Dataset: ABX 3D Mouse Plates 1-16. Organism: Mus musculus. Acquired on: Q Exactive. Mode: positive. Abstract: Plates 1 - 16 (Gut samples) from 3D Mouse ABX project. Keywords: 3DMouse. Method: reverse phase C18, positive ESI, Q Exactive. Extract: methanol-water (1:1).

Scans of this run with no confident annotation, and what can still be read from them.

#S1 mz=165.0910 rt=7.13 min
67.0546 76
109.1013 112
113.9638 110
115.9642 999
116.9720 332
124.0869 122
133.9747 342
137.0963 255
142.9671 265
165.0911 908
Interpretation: Ion formula probably C10H13O2+. Some main peaks are unassigned, so the spectrum may be mixed.

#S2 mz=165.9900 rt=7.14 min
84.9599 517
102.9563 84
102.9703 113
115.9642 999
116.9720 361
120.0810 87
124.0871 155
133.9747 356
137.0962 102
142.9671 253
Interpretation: Reads as inorganic or metal-containing ion. (p = 0.80)

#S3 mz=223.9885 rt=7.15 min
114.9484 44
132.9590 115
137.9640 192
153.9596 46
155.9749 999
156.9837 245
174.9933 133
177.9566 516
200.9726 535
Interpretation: Reads as inorganic or metal-containing ion. (p = 0.80)

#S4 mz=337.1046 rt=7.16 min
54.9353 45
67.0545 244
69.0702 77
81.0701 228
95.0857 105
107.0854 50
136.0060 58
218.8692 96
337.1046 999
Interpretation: Fragment formulas: 95.0857 C7H11+, 81.0701 C6H9+, 69.0702 C5H9+, 67.0545 C5H7+. Ion formula probably C18H18NaO5+. (p = 0.70)

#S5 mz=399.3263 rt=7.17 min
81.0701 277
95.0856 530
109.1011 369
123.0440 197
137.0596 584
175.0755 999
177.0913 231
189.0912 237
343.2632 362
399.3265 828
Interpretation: Ion formula probably C27H43O2+. This ion alone may not settle the call. (p = 0.65)

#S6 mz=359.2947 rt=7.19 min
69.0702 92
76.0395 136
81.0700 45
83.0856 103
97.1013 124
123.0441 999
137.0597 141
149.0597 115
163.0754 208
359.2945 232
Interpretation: Ion formula probably C24H39O2+. A better scan would help confirm this. (p = 0.74)

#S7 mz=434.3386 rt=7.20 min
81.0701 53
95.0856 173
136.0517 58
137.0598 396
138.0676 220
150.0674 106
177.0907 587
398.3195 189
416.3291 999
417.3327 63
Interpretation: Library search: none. Candidate ion formulas, none certain: C23H49NO4P+ (83% of fragment height); C25H44N3O3+ (76% of fragment height). Mass differences fit H2O to 416.3291, 2 H2O to 398.3195. Fragments with one fitting formula: 95.0856 C7H11+, 81.0701 C6H9+.

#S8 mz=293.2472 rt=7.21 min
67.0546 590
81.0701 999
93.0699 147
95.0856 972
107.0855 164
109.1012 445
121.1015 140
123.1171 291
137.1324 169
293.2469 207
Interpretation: Assigned ions: 95.0856 C7H11+, 81.0701 C6H9+. A weak lead: FA 18:3 methyl ester, C19H32O2, [M+H]+. (p = 0.58)
